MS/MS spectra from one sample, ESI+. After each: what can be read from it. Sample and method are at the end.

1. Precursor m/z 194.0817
58.0660 <5> = C3H8N+, 79.0550 <5> = C6H7+, 113.9647 <4>, 134.0620 <6>, 135.0443 <16> = C8H7O2+ (C2H5NO lost), 162.0549 <100> = C9H8NO2+ (CH4O lost), 163.0584 <12>
Interpretation: Ion C10H12NO3+, likely [M+H]+ of C10H11NO3; structure open. It comes off at 227 s.

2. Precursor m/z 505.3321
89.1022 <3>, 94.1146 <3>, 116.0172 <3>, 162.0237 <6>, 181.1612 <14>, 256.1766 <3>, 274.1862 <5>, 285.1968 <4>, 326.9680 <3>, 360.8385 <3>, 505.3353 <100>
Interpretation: The ion is C24H50NaO9+. This ion alone may not settle the call. It comes off at 239 s.

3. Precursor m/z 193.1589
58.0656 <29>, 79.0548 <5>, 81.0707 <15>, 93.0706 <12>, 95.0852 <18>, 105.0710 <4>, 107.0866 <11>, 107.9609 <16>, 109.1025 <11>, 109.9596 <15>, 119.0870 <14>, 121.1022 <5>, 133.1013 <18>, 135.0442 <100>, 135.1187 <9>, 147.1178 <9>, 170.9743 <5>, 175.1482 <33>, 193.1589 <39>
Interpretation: The ion is C13H21O+. This ion alone may not settle the call. It comes off at 249 s.

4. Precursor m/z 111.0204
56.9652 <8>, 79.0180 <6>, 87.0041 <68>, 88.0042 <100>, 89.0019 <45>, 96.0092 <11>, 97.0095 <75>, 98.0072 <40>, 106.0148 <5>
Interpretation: Small ions: 96.0092 C4H2NO2+. It comes off at 265 s.

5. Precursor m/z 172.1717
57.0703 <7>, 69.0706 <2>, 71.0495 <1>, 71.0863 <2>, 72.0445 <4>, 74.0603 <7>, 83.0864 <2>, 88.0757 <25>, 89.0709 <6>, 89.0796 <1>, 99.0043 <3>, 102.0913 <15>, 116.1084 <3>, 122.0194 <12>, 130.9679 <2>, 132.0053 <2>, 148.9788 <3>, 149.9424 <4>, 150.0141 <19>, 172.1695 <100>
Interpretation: Precursor loses C4H8 to 116.1084. Small ions: 83.0864 C6H11+, 74.0603 C3H8NO+, 72.0445 C3H6NO+, 71.0863 C5H11+, 69.0706 C5H9+, 57.0703 C4H9+. It comes off at 272 s.

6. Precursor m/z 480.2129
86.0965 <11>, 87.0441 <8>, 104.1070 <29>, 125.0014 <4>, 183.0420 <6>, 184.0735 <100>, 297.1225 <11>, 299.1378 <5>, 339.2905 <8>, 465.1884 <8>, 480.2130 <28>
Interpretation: Small ions: 104.1070 C5H14NO+, 87.0441 C4H7O2+, 86.0965 C5H12N+. It comes off at 297 s.

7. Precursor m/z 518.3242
60.0812 <5> = C3H10N+, 86.0965 <21> = C5H12N+, 104.1070 <88> = C5H14NO+, 105.1103 <7>, 125.0000 <7> = C2H6O4P+, 184.0735 <100> = C5H15NO4P+, 185.0771 <6>, 518.3241 <8> = precursor
Interpretation: Ion C26H49NO7P+, likely [M+H]+ of C26H48NO7P; structure open. It comes off at 299 s.

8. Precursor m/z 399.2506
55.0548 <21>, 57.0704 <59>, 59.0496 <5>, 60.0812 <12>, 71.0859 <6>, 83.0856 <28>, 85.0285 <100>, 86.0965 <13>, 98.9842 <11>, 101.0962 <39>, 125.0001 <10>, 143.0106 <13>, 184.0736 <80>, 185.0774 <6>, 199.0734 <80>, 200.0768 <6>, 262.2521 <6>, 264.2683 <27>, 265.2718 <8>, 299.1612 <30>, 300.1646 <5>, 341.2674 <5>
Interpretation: Small ions: 86.0965 C5H12N+, 85.0285 C4H5O2+, 83.0856 C6H11+, 71.0859 C5H11+, 60.0812 C3H10N+, 57.0704 C4H9+, 55.0548 C4H7+. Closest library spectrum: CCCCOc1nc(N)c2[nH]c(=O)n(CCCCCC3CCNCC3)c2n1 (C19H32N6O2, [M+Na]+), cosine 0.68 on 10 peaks; too weak to name it. It comes off at 320 s.

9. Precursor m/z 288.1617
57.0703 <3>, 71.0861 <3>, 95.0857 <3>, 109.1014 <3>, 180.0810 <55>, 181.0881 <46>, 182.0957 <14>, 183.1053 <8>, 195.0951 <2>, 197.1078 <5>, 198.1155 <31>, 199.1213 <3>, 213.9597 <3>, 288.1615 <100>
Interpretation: Small ions: 109.1014 C8H13+, 95.0857 C7H11+, 57.0703 C4H9+. It comes off at 325 s.

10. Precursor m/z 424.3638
57.0704 <25> = C4H9+, 60.0812 <5>, 71.0859 <27> = C5H11+, 73.0651 <5> = C4H9O+, 85.0285 <38> = C4H5O2+, 85.1013 <21> = C6H13+, 89.0598 <100>, 97.1013 <5> = C7H13+, 133.0862 <48>, 177.1125 <10>, 239.1489 <15> = C10H23O6+, 257.2470 <4>, 407.3368 <18> = C22H47O6+ (NH3 lost), 408.3409 <7>
Interpretation: [M+NH4]+ of C22H46O6; a weak lead is Laureth-5, CCCCCCCCCCCCOCCOCCOCCOCCOCCO or something close to it. It comes off at 334 s.
Structure candidates for C22H46O6 [M+NH4]+, most likely first: Laureth-5, CCCCCCCCCCCCOCCOCCOCCOCCOCCO 0.68; CCCCCC(C)CCCCCOCCOCCOCCOCCOCCO 0.07; CCCCCCCCC(C)CCOCCOCCOCCOCCOCCO 0.06; CCCCCCC(C)CCCCOCCOCCOCCOCCOCCO 0.03; not listed 0.16

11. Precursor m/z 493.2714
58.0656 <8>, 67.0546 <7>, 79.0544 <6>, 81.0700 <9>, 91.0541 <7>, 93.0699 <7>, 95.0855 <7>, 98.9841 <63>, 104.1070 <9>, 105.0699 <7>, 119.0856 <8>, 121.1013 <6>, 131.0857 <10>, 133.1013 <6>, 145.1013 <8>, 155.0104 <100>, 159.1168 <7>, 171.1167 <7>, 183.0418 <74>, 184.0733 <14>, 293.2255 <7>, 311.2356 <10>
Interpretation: Small ions: 171.1167 C13H15+, 159.1168 C12H15+, 145.1013 C11H13+, 133.1013 C10H13+, 131.0857 C10H11+, 121.1013 C9H13+, 119.0856 C9H11+, 105.0699 C8H9+, 104.1070 C5H14NO+, 95.0855 C7H11+, 93.0699 C7H9+, 91.0541 C7H7+, 81.0700 C6H9+, 79.0544 C6H7+, 67.0546 C5H7+, 58.0656 C3H8N+. It comes off at 340 s.

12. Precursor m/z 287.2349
69.0702 <31> = C5H9+, 81.0699 <20> = C6H9+, 95.0855 <22> = C7H11+, 105.0700 <47> = C8H9+, 107.0856 <28> = C8H11+, 119.0857 <33> = C9H11+, 121.1015 <25> = C9H13+, 131.0858 <30> = C10H11+, 133.1017 <22> = C10H13+, 145.1014 <28> = C11H13+, 157.1013 <41> = C12H13+, 159.1172 <20> = C12H15+, 171.1168 <39> = C13H15+, 173.1329 <21> = C13H17+, 175.1486 <22> = C13H19+, 185.1327 <45> = C14H17+, 186.1362 <21>, 199.1482 <28> = C15H19+ (C5H12O lost), 255.2103 <69> = C19H27+ (CH4O lost), 256.2138 <62>, 269.2258 <39> = C20H29+ (H2O lost), 287.2359 <100> = precursor
Interpretation: Tentative composition C20H31O+. It comes off at 341 s.

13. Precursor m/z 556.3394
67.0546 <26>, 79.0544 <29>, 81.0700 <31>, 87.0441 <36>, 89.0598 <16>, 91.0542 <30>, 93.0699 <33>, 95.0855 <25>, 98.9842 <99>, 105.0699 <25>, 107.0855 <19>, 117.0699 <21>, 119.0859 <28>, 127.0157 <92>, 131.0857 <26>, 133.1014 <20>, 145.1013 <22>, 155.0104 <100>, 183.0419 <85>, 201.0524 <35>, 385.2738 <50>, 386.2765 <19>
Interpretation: Small ions: 145.1013 C11H13+, 133.1014 C10H13+, 131.0857 C10H11+, 119.0859 C9H11+, 117.0699 C9H9+, 107.0855 C8H11+, 105.0699 C8H9+, 95.0855 C7H11+, 93.0699 C7H9+, 91.0542 C7H7+, 89.0598 C4H9O2+, 87.0441 C4H7O2+, 81.0700 C6H9+, 79.0544 C6H7+, 67.0546 C5H7+. Ranked ion formulas (unconfirmed): C29H51NO7P+ (score 0.39, explains 100%). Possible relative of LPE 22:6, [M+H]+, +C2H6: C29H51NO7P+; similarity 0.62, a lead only. It comes off at 341 s.

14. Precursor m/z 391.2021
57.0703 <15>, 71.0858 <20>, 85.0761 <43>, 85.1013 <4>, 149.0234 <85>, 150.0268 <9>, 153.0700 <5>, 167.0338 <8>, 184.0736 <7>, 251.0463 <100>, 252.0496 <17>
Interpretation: Likely Isodecyl diphenyl phosphate, CC(C)CCCCCCCOP(=O)(Oc1ccccc1)Oc1ccccc1 (C22H31O4P, [M+H]+). It comes off at 345 s.

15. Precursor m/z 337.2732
55.0547 <23> = C4H7+, 57.0340 <21> = C3H5O+, 57.0703 <8> = C4H9+, 67.0545 <49> = C5H7+, 69.0702 <41> = C5H9+, 79.0543 <11> = C6H7+, 81.0700 <70> = C6H9+, 83.0856 <33> = C6H11+, 91.0541 <9> = C7H7+, 93.0698 <19> = C7H9+, 95.0855 <64> = C7H11+, 97.1011 <22> = C7H13+, 105.0700 <8> = C8H9+, 107.0856 <17> = C8H11+, 109.1012 <33> = C8H13+, 119.0858 <8> = C9H11+, 121.1013 <16> = C9H13+, 123.1168 <15> = C9H15+, 133.1014 <10> = C10H13+, 135.1169 <8> = C10H15+, 137.1325 <7> = C10H17+, 337.2735 <100> = precursor
Interpretation: Likely the lipid MG 18:2 (C21H38O4, [M+H-H2O]+). It comes off at 349 s.

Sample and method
Source: Mus musculus
Instrument: Q-Exactive
Preparation in this study: Small molecules extracted from mouse lung tissue; positive mode LC-MS/MS on a Q-Exactive.
Study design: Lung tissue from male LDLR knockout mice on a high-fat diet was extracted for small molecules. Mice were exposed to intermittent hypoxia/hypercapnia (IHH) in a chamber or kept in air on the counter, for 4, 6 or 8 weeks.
Sample metadata: treatment: intermittent hypoxia/hypercapnia (IHH); time: 6 weeks; setting: In chamber; method: positive mode LC-MS/MS, Q-Exactive; latitude and longitude as deposited: 32.84 N, 117.26 W; material: lung tissue; genotype: LDLR knockout; medium: high-fat diet
Dataset: Mouse Lung Tissue Extract
